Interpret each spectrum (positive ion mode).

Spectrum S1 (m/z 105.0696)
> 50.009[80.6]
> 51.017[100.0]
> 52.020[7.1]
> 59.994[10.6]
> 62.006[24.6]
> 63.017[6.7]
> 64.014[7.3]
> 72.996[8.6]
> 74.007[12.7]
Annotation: The ion is C8H9+. Some main peaks are unassigned, so the spectrum may be mixed. Elutes at 117 s.

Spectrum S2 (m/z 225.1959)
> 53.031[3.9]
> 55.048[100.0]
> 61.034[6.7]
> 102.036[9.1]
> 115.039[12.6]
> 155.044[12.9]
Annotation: The ion is C13H25N2O+. A better scan would help confirm this. Some main peaks are unassigned, so the spectrum may be mixed. Elutes at 118 s.

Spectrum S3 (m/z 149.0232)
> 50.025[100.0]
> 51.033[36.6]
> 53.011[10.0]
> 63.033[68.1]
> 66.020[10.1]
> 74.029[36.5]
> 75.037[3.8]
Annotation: Tentative composition C8H5O3+. Some main peaks are unassigned, so the spectrum may be mixed. Elutes at 120 s.

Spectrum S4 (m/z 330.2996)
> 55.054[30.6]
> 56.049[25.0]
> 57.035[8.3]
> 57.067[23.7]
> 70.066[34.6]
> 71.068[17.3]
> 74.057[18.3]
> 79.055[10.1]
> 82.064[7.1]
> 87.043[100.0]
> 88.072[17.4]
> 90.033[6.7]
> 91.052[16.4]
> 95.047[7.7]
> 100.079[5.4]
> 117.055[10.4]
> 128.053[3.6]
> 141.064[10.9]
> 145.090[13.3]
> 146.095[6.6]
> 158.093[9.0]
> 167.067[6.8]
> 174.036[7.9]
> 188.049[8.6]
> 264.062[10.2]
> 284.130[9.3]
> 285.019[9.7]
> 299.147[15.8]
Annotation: Tentative composition C19H40NO3+. Estimated probability 0.79. Elutes at 132 s.
Peaks: 117.055 C5H9O3+; 95.047 C6H7O+; 87.043 C4H7O2+; 82.064 C5H8N+; 79.055 C6H7+; 70.066 C4H8N+; 56.049 C3H6N+; 55.054 C4H7+

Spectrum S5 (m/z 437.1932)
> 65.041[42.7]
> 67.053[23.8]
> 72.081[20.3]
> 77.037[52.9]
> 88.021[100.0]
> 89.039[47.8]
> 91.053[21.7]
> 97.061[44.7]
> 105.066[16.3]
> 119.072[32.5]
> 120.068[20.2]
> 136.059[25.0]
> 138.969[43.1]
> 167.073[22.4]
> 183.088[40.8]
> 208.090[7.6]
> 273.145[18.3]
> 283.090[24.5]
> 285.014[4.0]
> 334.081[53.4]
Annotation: Tentative composition C24H30NaO6+. A better scan would help confirm this. Elutes at 133 s.

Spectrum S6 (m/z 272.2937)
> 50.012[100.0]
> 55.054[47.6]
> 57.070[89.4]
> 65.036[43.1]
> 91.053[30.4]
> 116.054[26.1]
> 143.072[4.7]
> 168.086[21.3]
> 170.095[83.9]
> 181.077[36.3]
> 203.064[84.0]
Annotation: Tentative composition C17H38NO+. A better scan would help confirm this. Some main peaks are unassigned, so the spectrum may be mixed. Elutes at 136 s.

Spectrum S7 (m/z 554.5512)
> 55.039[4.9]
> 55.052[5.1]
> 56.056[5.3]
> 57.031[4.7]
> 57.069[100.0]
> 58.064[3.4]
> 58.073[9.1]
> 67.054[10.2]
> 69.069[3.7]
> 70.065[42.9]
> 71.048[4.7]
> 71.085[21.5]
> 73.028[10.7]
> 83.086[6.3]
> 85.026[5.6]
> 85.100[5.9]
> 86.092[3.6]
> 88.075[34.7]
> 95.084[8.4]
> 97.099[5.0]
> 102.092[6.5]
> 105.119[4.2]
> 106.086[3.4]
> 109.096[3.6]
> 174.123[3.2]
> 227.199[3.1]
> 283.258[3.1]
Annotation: Tentative composition C35H72NO3+. Estimated probability 0.88. Elutes at 138 s.
Peaks: 97.099 C7H13+; 95.084 C7H11+; 85.100 C6H13+; 83.086 C6H11+; 73.028 C3H5O2+; 71.085 C5H11+; 71.048 C4H7O+; 67.054 C5H7+; 57.069 C4H9+

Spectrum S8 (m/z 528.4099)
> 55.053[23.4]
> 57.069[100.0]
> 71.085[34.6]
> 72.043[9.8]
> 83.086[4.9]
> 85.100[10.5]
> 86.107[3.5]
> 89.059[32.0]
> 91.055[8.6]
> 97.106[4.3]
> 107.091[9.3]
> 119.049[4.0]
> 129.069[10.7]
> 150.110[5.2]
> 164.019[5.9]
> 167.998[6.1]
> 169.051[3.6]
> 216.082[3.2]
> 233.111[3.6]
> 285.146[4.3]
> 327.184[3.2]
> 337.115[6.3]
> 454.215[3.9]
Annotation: [M+NH4]+ of C26H54O9; a weak lead is CCCCCCCCCCOCCOCCOCCOCCOCCOCCOCCOCCO or something close to it. Likely class: Organooxygen compounds. Estimated probability 0.59. Elutes at 139 s.
Chance of each structure for C26H54O9 [M+NH4]+: CCCCCCCCCCOCCOCCOCCOCCOCCOCCOCCOCCO (0.59); other (0.41)
Peaks: 164.019 C4H6NO6+; 129.069 C10H9+; 119.049 C8H7O+; 91.055 C7H7+; 89.059 C4H9O2+; 85.100 C6H13+; 83.086 C6H11+; 71.085 C5H11+; 57.069 C4H9+; 55.053 C4H7+

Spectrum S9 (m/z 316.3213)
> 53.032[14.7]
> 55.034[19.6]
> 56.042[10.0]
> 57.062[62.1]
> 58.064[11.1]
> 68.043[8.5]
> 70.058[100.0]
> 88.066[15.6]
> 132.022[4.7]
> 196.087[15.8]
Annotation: Tentative composition C19H42NO2+. A better scan would help confirm this. Some main peaks are unassigned, so the spectrum may be mixed. Elutes at 139 s.

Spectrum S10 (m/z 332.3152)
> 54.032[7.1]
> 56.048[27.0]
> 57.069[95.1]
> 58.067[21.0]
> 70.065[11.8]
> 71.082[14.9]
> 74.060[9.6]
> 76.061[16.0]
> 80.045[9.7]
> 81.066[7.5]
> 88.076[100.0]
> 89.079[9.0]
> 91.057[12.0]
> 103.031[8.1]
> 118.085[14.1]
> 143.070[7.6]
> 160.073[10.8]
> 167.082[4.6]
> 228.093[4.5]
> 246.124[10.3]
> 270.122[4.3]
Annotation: Tentative composition C19H42NO3+. Estimated probability 0.64. Elutes at 139 s.
Peaks: 118.085 C5H12NO2+; 88.076 C4H10NO+; 74.060 C3H8NO+; 70.065 C4H8N+; 57.069 C4H9+

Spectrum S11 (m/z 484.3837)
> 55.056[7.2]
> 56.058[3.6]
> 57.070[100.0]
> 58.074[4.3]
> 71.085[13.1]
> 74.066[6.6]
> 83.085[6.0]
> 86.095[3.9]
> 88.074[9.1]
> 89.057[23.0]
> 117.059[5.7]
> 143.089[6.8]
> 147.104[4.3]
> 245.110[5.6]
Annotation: C24H54NO8+; most likely C24H50O8 as [M+NH4]+. No structure assigned. A better scan would help confirm this. Estimated probability 0.89. Elutes at 140 s.
Chance of each structure for C24H50O8 [M+NH4]+: CCCCCCCCCCOCCOCCOCCOCCOCCOCCOCCO (0.39); other (0.61)
Peaks: 83.085 C6H11+; 71.085 C5H11+; 57.070 C4H9+

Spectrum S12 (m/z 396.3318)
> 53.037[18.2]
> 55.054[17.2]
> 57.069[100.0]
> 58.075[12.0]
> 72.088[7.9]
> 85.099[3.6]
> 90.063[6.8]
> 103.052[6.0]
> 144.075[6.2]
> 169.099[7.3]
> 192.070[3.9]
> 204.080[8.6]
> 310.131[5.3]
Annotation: C20H46NO6+; most likely C20H42O6 as [M+NH4]+. No structure assigned. Likely class: Organooxygen compounds. A better scan would help confirm this. Estimated probability 0.72. Elutes at 141 s.
Chance of each structure for C20H42O6 [M+NH4]+: 2-[2-[2-[2-(2-decoxyethoxy)ethoxy]ethoxy]ethoxy]ethanol, CCCCCCCCCCOCCOCCOCCOCCOCCO (0.27); CCCCCCC(C)CCOCCOCCOCCOCCOCCO (0.04); other (0.69)
Peaks: 57.069 C4H9+; 55.054 C4H7+

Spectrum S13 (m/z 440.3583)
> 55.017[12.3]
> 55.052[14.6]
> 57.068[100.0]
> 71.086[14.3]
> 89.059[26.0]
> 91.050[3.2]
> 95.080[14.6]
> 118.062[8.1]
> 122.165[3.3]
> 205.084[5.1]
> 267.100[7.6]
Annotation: C22H50NO7+; most likely C22H46O7 as [M+NH4]+. No structure assigned. Likely class: Organooxygen compounds. Estimated probability 0.82. Elutes at 141 s.
Chance of each structure for C22H46O7 [M+NH4]+: CCCCCCCCCCOCCOCCOCCOCCOCCOCCO (0.50); other (0.50)
Peaks: 89.059 C4H9O2+; 71.086 C5H11+; 57.068 C4H9+; 55.017 C3H3O+

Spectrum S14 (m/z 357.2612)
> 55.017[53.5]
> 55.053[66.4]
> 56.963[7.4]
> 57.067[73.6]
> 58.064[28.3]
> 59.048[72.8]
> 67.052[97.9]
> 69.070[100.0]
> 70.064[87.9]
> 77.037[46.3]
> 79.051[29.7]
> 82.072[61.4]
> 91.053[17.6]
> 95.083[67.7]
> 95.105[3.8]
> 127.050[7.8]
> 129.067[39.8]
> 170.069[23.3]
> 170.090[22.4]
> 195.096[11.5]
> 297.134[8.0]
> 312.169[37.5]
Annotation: By mass alone: 70.064 C4H8N+, 69.070 C5H9+, 59.048 C3H7O+, 58.064 C3H8N+, 55.053 C4H7+, 55.017 C3H3O+. Often a marker: 70.064 (proline immonium); isomers are possible. No confident formula. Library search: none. Elutes at 141 s.

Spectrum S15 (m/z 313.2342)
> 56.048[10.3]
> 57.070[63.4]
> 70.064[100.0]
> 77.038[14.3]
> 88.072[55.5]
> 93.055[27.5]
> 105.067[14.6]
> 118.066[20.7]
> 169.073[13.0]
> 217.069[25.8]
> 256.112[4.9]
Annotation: By mass alone: 70.064 C4H8N+, 57.070 C4H9+, 56.048 C3H6N+. Often a marker: 70.064 (proline immonium); isomers are possible. No confident formula. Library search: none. Elutes at 142 s.

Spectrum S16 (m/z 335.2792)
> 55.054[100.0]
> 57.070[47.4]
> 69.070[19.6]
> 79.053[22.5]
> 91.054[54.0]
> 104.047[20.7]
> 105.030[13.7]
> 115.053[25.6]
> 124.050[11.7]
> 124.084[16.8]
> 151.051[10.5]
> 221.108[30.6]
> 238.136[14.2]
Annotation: C18H39O5+; most likely C18H38O5 as [M+H]+. No structure assigned. Likely class: Organooxygen compounds. A better scan would help confirm this. Estimated probability 0.92. Elutes at 143 s.
Chance of each structure for C18H38O5 [M+H]+: 2-[2-[2-(2-decoxyethoxy)ethoxy]ethoxy]ethanol, CCCCCCCCCCOCCOCCOCCOCCO (0.42); 2-[2-[2-[2-(3-methylnonoxy)ethoxy]ethoxy]ethoxy]ethanol, CCCCCCC(C)CCOCCOCCOCCOCCO (0.05); other (0.53)
Peaks: 91.054 C7H7+; 79.053 C6H7+; 69.070 C5H9+; 57.070 C4H9+; 55.054 C4H7+

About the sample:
Species: Antarctic bacteria
Acquired on: Agilent QTOF
Study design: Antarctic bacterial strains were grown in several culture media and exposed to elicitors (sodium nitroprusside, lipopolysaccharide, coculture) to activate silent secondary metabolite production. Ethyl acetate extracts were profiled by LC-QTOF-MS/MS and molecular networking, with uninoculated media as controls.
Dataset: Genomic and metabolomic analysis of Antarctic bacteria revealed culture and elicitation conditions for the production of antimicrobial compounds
